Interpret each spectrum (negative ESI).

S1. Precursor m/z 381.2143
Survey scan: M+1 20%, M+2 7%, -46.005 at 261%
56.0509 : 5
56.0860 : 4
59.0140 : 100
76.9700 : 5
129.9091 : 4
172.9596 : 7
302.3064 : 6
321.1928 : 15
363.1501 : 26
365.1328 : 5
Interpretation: Losses from the precursor: C2H4O2 to 321.1928. Tentative formulas, best first: C17H33O9- 0.52. Eluted at 15.8 min. Energy setting: 40.

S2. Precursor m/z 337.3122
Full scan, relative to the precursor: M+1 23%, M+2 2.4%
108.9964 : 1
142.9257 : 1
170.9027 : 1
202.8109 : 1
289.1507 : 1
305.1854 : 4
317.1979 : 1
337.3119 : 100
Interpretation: Tentative composition C22H41O2-. Eluted at 15.9 min. Energy setting: 40.

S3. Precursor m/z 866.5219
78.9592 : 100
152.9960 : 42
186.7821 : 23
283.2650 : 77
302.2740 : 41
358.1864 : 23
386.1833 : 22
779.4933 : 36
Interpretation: Tentative composition C46H77NO12P-. The spectrum may be mixed. Eluted at 15.8 min. Energy setting: 40.

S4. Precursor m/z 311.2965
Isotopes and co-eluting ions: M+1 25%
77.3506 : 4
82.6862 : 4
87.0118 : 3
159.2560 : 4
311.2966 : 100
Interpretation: Tentative composition C20H39O2-. This scan alone may not settle the call. Eluted at 15.7 min. Energy setting: 40.

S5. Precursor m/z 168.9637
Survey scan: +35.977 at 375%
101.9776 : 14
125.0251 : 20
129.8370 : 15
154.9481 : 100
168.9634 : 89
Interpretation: Reads as inorganic or metal-containing ion. Eluted at 15.7 min. Energy setting: 40.

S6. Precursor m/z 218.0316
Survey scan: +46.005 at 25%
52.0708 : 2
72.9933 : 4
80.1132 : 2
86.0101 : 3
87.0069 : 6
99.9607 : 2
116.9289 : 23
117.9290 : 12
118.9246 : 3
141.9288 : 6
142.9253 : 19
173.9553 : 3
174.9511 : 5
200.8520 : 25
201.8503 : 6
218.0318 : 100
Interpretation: Reads as inorganic or metal-containing ion. Eluted at 15.8 min. Energy setting: 40.

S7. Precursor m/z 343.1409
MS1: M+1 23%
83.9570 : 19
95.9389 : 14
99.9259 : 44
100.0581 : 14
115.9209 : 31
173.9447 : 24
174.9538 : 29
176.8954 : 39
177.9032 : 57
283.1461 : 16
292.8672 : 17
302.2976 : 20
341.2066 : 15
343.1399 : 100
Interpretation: Reads as metal adduct ion. This scan alone may not settle the call. Eluted at 15.8 min. Energy setting: 40.

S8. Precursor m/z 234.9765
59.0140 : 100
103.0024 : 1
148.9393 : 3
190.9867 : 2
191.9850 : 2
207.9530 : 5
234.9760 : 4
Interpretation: Tentative formulas, best first: C6H4ClN2O6- 0.13. Eluted at 15.8 min. Energy setting: 40.

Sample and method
Organism: Mus musculus
Acquired on: Thermo Q Exactive HF hybrid Orbitrap
Material: anterior cingulate cortex
Genotype: Shank3b knockout
This injection: chromatography: Reversed phase; Thermo Hypersil GOLD aQ (100 x 2.1mm,1.9um); treatment: KO
Study: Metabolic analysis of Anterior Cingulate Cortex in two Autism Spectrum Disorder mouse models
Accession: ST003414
